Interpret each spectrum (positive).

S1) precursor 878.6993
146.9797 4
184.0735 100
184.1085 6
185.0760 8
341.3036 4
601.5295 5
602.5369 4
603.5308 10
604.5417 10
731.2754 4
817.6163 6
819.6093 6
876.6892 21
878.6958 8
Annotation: Likely formula C52H96NO7P ([M+H]+, ion C52H97NO7P+). Class: Glycerophospholipids. This scan alone may not settle the call. (p = 0.88). RT 8.6 min.
Peak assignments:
- 604.5417 = C35H75NO4P+
- 601.5295 = C36H74O4P+
- 341.3036 = C21H41O3+
- 184.1085 = C6H19NO3P+

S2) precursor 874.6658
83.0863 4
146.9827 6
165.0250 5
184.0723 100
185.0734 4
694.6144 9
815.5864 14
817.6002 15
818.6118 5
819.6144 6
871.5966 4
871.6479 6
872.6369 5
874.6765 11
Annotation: Likely the lipid PC O-44:7 (C52H92NO7P, [M+H]+). (p = 0.74). RT 8.9 min.
Peak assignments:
- 874.6765 = C52H93NO7P+ (precursor)
- 694.6144 = C46H80NO3+
- 83.0863 = C6H11+

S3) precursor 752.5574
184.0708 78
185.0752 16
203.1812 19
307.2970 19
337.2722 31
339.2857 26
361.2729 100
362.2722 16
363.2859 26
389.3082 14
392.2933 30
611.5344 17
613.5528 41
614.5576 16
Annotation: Composition C43H79NO7P+; not identified further. Class: Glycerophospholipids. This scan alone may not settle the call. (p = 0.91). RT 8.5 min.
Peak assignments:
- 613.5528 = C41H73O3+
- 389.3082 = C28H39N+•
- 361.2729 = C23H37O3+
- 337.2722 = C21H37O3+

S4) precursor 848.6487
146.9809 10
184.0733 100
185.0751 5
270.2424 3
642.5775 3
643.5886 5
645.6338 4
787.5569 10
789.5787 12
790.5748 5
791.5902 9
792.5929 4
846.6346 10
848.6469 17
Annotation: A weak lead: PC O-42:6, C50H90NO7P, [M+H]+. This scan alone may not settle the call. (p = 0.66). RT 8.4 min.
Peak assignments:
- 848.6469 = C50H91NO7P+ (precursor)
- 791.5902 = C47H84O7P+ (C3H7N lost)
- 790.5748 = C46H81NO7P+ (C4H10 lost)
- 789.5787 = C47H82O7P+ (C3H9N lost)

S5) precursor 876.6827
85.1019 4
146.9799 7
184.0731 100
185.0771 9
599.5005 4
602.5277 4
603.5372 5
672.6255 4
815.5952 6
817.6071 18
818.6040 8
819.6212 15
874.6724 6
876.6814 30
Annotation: Likely the lipid PC O-44:6 (C52H94NO7P, [M+H]+). (p = 0.74). RT 8.7 min.
Peak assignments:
- 876.6814 = C52H95NO7P+ (precursor)
- 818.6040 = C48H85NO7P+ (C4H10 lost)
- 817.6071 = C49H86O7P+ (C3H9N lost)
- 599.5005 = C39H67O4+
- 85.1019 = C6H13+

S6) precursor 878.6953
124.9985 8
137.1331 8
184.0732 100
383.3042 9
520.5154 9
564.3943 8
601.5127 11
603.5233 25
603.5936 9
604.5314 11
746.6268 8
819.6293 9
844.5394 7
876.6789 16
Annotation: Ion formula probably C52H97NO7P+. (p = 0.58). RT 8.2 min.
Peak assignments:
- 137.1331 = C10H17+

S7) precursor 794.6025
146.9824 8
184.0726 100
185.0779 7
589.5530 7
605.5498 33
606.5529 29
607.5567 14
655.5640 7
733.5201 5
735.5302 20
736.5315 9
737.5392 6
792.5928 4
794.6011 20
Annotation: A weak lead: PC O-38:5, C46H84NO7P, [M+H]+. This scan alone may not settle the call. (p = 0.69). RT 9.0 min.
Peak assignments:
- 794.6011 = C46H85NO7P+ (precursor)
- 735.5302 = C43H76O7P+ (C3H9N lost)
- 655.5640 = C43H75O4+
- 605.5498 = C39H73O4+
- 589.5530 = C39H73O3+

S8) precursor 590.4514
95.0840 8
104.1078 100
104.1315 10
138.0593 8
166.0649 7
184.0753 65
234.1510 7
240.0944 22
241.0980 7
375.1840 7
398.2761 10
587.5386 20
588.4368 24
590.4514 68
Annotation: Ion formula probably C32H65NO6P+. This scan alone may not settle the call. RT 8.7 min.

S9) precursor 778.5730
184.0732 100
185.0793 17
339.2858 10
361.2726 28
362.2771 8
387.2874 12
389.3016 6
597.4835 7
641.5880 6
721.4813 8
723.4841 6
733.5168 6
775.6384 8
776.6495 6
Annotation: Ion formula probably C45H81NO7P+. RT 8.5 min.
Peak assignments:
- 733.5168 = C43H74O7P+ (C2H7N lost)
- 641.5880 = C43H77O3+
- 597.4835 = C32H70O7P+
- 387.2874 = C25H39O3+
- 361.2726 = C23H37O3+

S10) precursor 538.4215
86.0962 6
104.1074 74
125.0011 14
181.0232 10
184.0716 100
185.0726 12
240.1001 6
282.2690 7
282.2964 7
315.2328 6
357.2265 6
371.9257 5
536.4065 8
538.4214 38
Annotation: Composition C28H61NO6P+; not identified further. This scan alone may not settle the call. RT 8.4 min.

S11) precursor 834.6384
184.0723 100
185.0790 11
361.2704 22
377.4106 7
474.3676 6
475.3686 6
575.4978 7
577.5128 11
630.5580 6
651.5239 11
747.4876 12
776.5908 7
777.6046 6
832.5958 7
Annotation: Ion formula probably C49H89NO7P+. This scan alone may not settle the call. (p = 0.70). RT 8.7 min.
Peak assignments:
- 776.5908 = C46H83NO6P+ (C3H6O lost)
- 630.5580 = C37H77NO4P+

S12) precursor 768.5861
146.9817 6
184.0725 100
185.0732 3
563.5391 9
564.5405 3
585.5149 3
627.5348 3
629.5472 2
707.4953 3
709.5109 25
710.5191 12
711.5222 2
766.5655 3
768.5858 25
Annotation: Ion formula probably C44H83NO7P+. This scan alone may not settle the call. (p = 0.72). RT 8.9 min.
Peak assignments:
- 768.5858 = C44H83NO7P+ (precursor)
- 563.5391 = C37H71O3+

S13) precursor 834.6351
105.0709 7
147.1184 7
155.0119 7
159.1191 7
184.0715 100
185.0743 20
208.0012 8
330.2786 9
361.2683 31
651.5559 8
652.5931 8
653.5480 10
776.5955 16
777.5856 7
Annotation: Ion formula probably C49H89NO7P+. RT 8.8 min.

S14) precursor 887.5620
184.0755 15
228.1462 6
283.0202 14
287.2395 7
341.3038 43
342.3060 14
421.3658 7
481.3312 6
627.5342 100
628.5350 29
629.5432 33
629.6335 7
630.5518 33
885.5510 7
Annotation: Likely formula C47H83O13P ([M+H]+, ion C47H84O13P+). (p = 0.87). RT 8.6 min.
Peak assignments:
- 627.5342 = C41H71O4+
- 481.3312 = C31H45O4+
- 421.3658 = C27H49O3+
- 341.3038 = C21H41O3+
- 283.0202 = C8H12O9P+

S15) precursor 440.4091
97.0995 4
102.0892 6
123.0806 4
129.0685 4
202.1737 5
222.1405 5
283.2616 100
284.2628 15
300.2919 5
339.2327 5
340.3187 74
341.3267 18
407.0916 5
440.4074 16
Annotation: Ion formula probably C27H54NO3+. This scan alone may not settle the call. RT 8.0 min.

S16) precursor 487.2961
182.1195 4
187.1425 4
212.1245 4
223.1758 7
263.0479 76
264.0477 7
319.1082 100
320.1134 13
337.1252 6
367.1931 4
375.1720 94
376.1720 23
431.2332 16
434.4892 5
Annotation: Ion formula probably C29H44O4P+. This scan alone may not settle the call. (p = 0.80). RT 8.3 min.
Peak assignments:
- 431.2332 = C25H36O4P+ (C4H8 lost)
- 375.1720 = C21H28O4P+
- 319.1082 = C17H20O4P+

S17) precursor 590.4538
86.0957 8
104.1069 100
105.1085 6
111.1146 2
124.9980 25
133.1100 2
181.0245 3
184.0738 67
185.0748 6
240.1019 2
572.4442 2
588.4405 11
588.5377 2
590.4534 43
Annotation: A weak lead: LPC O-24:2, C32H64NO6P, [M+H]+. (p = 0.52). RT 8.7 min.
Peak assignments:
- 590.4534 = C32H65NO6P+ (precursor)
- 104.1069 = C5H14NO+
- 86.0957 = C5H12N+

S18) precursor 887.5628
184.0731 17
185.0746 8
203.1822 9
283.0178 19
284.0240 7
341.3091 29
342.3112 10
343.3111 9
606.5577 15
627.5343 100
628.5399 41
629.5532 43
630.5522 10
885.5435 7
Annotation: A weak lead: PI 38:4, C47H83O13P, [M+H]+. (p = 0.52). RT 8.5 min.
Peak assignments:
- 627.5343 = C41H71O4+

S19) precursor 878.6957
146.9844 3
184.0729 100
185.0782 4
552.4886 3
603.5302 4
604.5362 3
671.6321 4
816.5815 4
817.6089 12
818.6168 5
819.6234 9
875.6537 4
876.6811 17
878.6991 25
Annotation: Likely formula C52H96NO7P ([M+H]+, ion C52H97NO7P+). (p = 0.81). RT 9.0 min.
Peak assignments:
- 878.6991 = C52H97NO7P+ (precursor)
- 819.6234 = C49H88O7P+ (C3H9N lost)

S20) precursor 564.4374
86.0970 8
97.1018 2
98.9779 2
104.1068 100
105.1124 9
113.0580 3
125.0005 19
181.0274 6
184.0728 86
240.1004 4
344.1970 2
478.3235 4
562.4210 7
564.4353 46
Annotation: A weak lead: LPC O-22:1, C30H62NO6P, [M+H]+. (p = 0.93). RT 8.5 min.
Peak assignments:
- 564.4353 = C30H63NO6P+ (precursor)
- 125.0005 = C2H6O4P+
- 104.1068 = C5H14NO+
- 86.0970 = C5H12N+

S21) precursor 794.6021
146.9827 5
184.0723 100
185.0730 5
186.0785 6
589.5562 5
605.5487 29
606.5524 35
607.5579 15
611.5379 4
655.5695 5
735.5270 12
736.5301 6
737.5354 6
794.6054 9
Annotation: A weak lead: PC O-38:5, C46H84NO7P, [M+H]+. This scan alone may not settle the call. (p = 0.69). RT 8.6 min.
Peak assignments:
- 794.6054 = C46H85NO7P+ (precursor)
- 611.5379 = C41H71O3+
- 605.5487 = C39H73O4+
- 589.5562 = C39H73O3+

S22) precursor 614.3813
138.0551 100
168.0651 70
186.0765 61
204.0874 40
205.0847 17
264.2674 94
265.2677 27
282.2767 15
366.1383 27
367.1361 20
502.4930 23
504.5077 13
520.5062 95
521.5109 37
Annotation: By mass alone: 168.0651 C8H10NO3+, 138.0551 C7H8NO2+. No formula scored well. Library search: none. RT 7.9 min.

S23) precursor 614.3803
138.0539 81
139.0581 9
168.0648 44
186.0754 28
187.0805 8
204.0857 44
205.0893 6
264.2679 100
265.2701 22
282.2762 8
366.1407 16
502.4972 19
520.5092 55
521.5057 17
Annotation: No formula scored well. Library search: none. RT 8.0 min.

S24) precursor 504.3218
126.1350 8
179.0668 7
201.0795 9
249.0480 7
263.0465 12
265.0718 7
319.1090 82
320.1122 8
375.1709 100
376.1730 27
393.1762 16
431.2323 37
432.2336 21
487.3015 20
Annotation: Ion formula probably C29H47NO4P+. Another ion of the same compound would help confirm this. (p = 0.74). RT 8.3 min.
Peak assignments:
- 431.2323 = C25H36O4P+ (C4H11N lost)
- 375.1709 = C21H28O4P+
- 319.1090 = C17H20O4P+
- 263.0465 = C13H12O4P+

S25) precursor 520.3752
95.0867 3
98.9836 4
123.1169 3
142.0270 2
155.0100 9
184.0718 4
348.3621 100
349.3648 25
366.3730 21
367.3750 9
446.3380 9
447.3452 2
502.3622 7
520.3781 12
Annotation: Likely the lipid LPE O-22:2 (C27H54NO6P, [M+H]+). (p = 0.87). RT 8.4 min.
Peak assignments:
- 520.3781 = C27H55NO6P+ (precursor)
- 446.3380 = C24H49NO4P+ (C3H6O2 lost)
- 366.3730 = C24H48NO+
- 348.3621 = C24H46N+
- 155.0100 = C3H8O5P+

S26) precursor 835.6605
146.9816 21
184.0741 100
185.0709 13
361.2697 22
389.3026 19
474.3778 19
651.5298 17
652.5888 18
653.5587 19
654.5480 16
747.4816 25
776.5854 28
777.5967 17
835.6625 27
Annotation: Precursor loses C3H9N to 776.5854. No formula scored well. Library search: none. RT 8.8 min.

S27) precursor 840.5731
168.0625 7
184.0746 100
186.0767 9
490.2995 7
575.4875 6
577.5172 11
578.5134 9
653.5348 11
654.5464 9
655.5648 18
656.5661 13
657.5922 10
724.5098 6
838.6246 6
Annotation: A weak lead: PS 40:4, C46H82NO10P, [M+H]+. (p = 0.64). RT 8.1 min.
Peak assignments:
- 724.5098 = C37H75NO10P+
- 655.5648 = C43H75O4+
- 654.5464 = C42H72NO4+
- 653.5348 = C39H73O7+
- 578.5134 = C36H68NO4+
- 577.5172 = C37H69O4+
- 575.4875 = C33H67O7+

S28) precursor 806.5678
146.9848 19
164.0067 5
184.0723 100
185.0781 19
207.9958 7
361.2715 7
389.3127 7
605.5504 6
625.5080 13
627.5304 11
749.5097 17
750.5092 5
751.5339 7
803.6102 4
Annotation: Likely the lipid PC 38:6 (C46H80NO8P, [M+H]+). (p = 0.74). RT 8.8 min.
Peak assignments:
- 749.5097 = C43H74O8P+ (C3H7N lost)
- 605.5504 = C39H73O4+
- 361.2715 = C23H37O3+
- 146.9848 = C4H4O4P+

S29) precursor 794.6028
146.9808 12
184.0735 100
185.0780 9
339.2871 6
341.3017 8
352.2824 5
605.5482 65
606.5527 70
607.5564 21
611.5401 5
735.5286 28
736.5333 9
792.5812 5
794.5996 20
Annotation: A weak lead: PC O-38:5, C46H84NO7P, [M+H]+. This scan alone may not settle the call. (p = 0.69). RT 8.5 min.
Peak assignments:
- 794.5996 = C46H85NO7P+ (precursor)
- 735.5286 = C43H76O7P+ (C3H9N lost)
- 611.5401 = C41H71O3+
- 605.5482 = C39H73O4+

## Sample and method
Sample origin: Homo sapiens
MS platform: maXis
Preparation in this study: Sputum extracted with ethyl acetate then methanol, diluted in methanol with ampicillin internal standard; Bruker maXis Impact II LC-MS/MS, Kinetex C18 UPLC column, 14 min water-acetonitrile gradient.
This injection: clinical group: cystic fibrosis; method: Bruker maXis Impact II, C18 reversed-phase LC-MS/MS; extract: ethyl acetate and methanol; material: sputum
Title: Longitudinal CF Sputum Samples
Keywords: Cystic Fibrosis
